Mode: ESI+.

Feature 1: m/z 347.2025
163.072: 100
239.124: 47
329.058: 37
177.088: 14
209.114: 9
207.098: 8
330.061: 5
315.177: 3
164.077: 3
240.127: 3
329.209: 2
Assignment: Tentatively COCNc1nc(N(COC)COC)nc(N(COC)COC)n1 (C13H26N6O5, [M+H]+). Likely class: Triazines. (p = 0.68). It comes off at 3.8 min.
Peaks: 177.088 C7H9N6+ loss of C6H18O5 | 163.072 C6H7N6+ loss of C7H20O5
Chance of each structure for C13H26N6O5 [M+H]+: COCNc1nc(N(COC)COC)nc(N(COC)COC)n1, p=68% | other, p=32%

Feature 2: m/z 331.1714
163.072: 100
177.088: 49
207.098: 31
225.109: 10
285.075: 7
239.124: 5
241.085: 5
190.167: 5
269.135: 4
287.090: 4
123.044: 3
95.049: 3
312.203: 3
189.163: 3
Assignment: Ion formula probably C12H23N6O5+. (p = 0.78). It comes off at 3.8 min.
Peaks: 269.135 C10H17N6O3+ loss of C2H6O2 | 239.124 C9H15N6O2+ loss of C3H8O3 | 225.109 C8H13N6O2+ loss of C4H10O3 | 190.167 C7H20N5O+ loss of C5H3NO4 | 177.088 C7H9N6+ loss of C5H14O5 | 163.072 C6H7N6+ loss of C6H16O5
Chance of each structure: COCN(COC)c1nc(NC=O)nc(N(COC)COC)n1 as [M+H]+, p=8% | COCN(CO)c1nc(N(CO)COC)nc(N(CO)COC)n1 as [M+H-H2O]+, p=6% | COCN(CO)c1nc(N(CO)CO)nc(N(COC)COC)n1 as [M+H-H2O]+, p=3% | other, p=83%

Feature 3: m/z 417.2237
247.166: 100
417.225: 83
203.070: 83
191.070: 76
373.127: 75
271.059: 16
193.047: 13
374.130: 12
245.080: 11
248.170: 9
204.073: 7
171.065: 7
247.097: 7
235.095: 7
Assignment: Likely formula C22H34O6 ([M+Na]+, ion C22H34NaO6+). Likely class: Prenol lipids. (p = 0.82). It comes off at 3.9 min.
Peaks: 417.225 C22H34NaO6+ (precursor) | 247.166 C14H24NaO2+ loss of C8H10O4 | 247.097 C14H15O4+ loss of C8H19NaO2 | 235.095 C13H15O4+ loss of C9H19NaO2 | 203.070 C12H11O3+ | 193.047 C8H10NaO4+ | 191.070 C11H11O3+ | 171.065 C8H11O4+
Chance of each structure for C22H34O6 [M+Na]+: Guignardone W, COC1CC(O)C2=C(CC3C(C(C)=CCC(O)C(C)(C)O)CCC3(C)O2)C1=O, p=14% | other, p=86%

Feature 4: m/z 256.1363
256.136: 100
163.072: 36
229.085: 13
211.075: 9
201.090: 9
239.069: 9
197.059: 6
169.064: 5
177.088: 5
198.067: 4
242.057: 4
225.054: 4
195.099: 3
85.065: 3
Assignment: Low-mass fragments fit 85.065 C5H9O+. It comes off at 3.8 min.

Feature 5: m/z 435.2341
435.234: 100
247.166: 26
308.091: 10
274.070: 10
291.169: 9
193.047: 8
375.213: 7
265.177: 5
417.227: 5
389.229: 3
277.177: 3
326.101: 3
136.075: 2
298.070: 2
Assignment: Likely formula C22H36O7 ([M+Na]+, ion C22H36NaO7+). (p = 0.74). It comes off at 3.8 min.
Peaks: 435.234 C22H36NaO7+ (precursor) | 389.229 C21H34NaO5+ loss of CH2O2 | 375.213 C20H32NaO5+ loss of C2H4O2 | 277.177 C15H26NaO3+ loss of C7H10O4 | 265.177 C14H26NaO3+ loss of C8H10O4 | 247.166 C14H24NaO2+ loss of C8H12O5 | 193.047 C8H10NaO4+

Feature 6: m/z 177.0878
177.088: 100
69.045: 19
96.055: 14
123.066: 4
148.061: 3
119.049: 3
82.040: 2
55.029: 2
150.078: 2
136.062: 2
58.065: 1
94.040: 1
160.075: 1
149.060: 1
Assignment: Likely formula C7H8N6 ([M+H]+, ion C7H9N6+). (p = 0.73). It comes off at 3.8 min.
Peaks: 177.088 C7H9N6+ (precursor) | 150.078 C6H8N5+ loss of HCN | 148.061 C6H6N5+ loss of CH3N | 136.062 C5H6N5+ loss of C2H3N | 123.066 C5H7N4+ loss of C2H2N2 | 96.055 C4H6N3+ loss of C3H3N3 | 94.040 C4H4N3+ loss of C3H5N3 | 82.040 C3H4N3+ loss of C4H5N3 | 69.045 C3H5N2+ loss of C4H4N4 | 55.029 C2H3N2+ loss of C5H6N4

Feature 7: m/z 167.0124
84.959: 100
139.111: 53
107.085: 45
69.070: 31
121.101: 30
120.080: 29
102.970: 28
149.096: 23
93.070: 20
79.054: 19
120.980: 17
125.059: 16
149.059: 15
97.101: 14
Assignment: Probably not a sample metabolite as such: calcium adduct ion, CaC5H7N2O2+. (p = 0.54). It comes off at 3.8 min.

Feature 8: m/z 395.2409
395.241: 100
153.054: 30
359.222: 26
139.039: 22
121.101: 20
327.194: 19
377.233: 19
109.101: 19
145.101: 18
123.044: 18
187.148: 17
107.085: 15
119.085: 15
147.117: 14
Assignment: Likely formula C22H34O6 ([M+H]+, ion C22H35O6+). Likely class: Prenol lipids. (p = 0.85). It comes off at 3.8 min.
Peaks: 395.241 C22H35O6+ (precursor) | 327.194 C21H27O3+ loss of CH8O3 | 187.148 C14H19+ | 153.054 C8H9O3+ | 147.117 C11H15+ | 145.101 C11H13+ | 139.039 C7H7O3+ | 123.044 C7H7O2+ | 121.101 C9H13+ | 119.085 C9H11+ | 109.101 C8H13+ | 107.085 C8H11+
Chance of each structure for C22H34O6 [M+H]+: Guignardone W, COC1CC(O)C2=C(CC3C(C(C)=CCC(O)C(C)(C)O)CCC3(C)O2)C1=O, p=35% | other, p=65%

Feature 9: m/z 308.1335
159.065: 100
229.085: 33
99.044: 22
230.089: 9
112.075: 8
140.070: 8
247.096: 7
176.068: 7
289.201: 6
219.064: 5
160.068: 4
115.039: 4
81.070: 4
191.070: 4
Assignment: Likely formula C12H18O8 ([M+NH4]+, ion C12H22NO8+). (p = 0.74). It comes off at 3.8 min.
Peaks: 219.064 C12H11O4+ loss of H11NO4 | 159.065 C7H11O4+ loss of C5H11NO4 | 115.039 C5H7O3+ loss of C7H15NO5 | 99.044 C5H7O2+

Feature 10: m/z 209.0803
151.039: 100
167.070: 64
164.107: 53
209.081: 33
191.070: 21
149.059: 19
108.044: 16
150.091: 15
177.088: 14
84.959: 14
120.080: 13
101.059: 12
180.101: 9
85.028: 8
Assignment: Losses from the precursor: H2O to 191.070, C2H2O to 167.070, C2H4O2 to 149.059. Low-mass fragments fit 101.059 C5H9O2+, 85.028 C4H5O2+. It comes off at 3.8 min.

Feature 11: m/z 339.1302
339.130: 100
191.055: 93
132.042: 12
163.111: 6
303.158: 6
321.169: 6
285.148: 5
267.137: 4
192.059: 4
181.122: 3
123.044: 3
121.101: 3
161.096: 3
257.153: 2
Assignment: Ion formula probably C17H20N2NaO4+. Another ion of the same compound would help confirm this. (p = 0.80). It comes off at 3.9 min.
Peaks: 339.130 C17H20N2NaO4+ (precursor) | 191.055 C8H10NNaO3+• | 163.111 C11H15O+ loss of C6H5N2NaO3 | 132.042 C6H7NNaO+

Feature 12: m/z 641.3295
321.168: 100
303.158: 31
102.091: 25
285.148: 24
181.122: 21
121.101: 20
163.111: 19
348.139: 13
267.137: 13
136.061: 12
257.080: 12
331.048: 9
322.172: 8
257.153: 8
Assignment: Ion formula probably C36H49O10+. (p = 0.81). It comes off at 3.9 min.
Peaks: 348.139 C15H24O9+• | 321.168 C18H25O5+ | 303.158 C18H23O4+ | 285.148 C18H21O3+ | 267.137 C18H19O2+ | 257.153 C17H21O2+ | 257.080 C15H13O4+ | 181.122 C11H17O2+ | 163.111 C11H15O+ | 121.101 C9H13+

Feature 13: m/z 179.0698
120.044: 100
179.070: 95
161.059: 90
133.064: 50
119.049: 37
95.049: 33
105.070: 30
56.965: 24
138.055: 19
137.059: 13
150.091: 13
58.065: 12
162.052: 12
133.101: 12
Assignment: Likely formula C10H10O3 ([M+H]+, ion C10H11O3+). (p = 0.87). It comes off at 3.8 min.
Peaks: 179.070 C10H11O3+ (precursor) | 161.059 C10H9O2+ loss of H2O | 137.059 C8H9O2+ loss of C2H2O | 133.064 C9H9O+ loss of CH2O2 | 119.049 C8H7O+ loss of C2H4O2 | 105.070 C8H9+ loss of C2H2O3 | 95.049 C6H7O+ loss of C4H4O2

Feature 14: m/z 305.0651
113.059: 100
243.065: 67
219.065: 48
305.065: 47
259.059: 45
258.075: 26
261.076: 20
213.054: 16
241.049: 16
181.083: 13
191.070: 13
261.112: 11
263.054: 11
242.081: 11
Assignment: Ion formula probably C15H13O7+. Another ion of the same compound would help confirm this. (p = 0.79). It comes off at 3.8 min.
Peaks: 305.065 C15H13O7+ (precursor) | 263.054 C13H11O6+ loss of C2H2O | 261.076 C14H13O5+ loss of CO2 | 259.059 C14H11O5+ loss of CH2O2 | 243.065 C14H11O4+ loss of CH2O3 | 241.049 C14H9O4+ loss of CH2O2 + H2O | 219.065 C12H11O4+ loss of C3H2O3 | 213.054 C13H9O3+ loss of C2H4O4 | 191.070 C11H11O3+ loss of C4H2O4

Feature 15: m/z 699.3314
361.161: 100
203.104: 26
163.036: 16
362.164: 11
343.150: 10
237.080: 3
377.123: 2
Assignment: Likely formula C18H26O6 ([2M+Na]+, ion C36H52NaO12+). Another ion of the same compound would help confirm this. (p = 0.86). It comes off at 3.8 min.
Peaks: 361.161 C18H26NaO6+ | 343.150 C18H24NaO5+ | 203.104 C11H16NaO2+ | 163.036 C7H8NaO3+

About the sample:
Source: Alternaria
Instrument: Q Exactive
Study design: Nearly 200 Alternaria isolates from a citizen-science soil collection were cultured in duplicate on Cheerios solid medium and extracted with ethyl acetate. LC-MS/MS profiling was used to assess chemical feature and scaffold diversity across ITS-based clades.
Material: fungal culture extract
Extract: ethyl acetate
Method: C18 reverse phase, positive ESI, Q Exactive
Time: 3 weeks
Title: Chemical and Genetic Fungal Diversity
Repository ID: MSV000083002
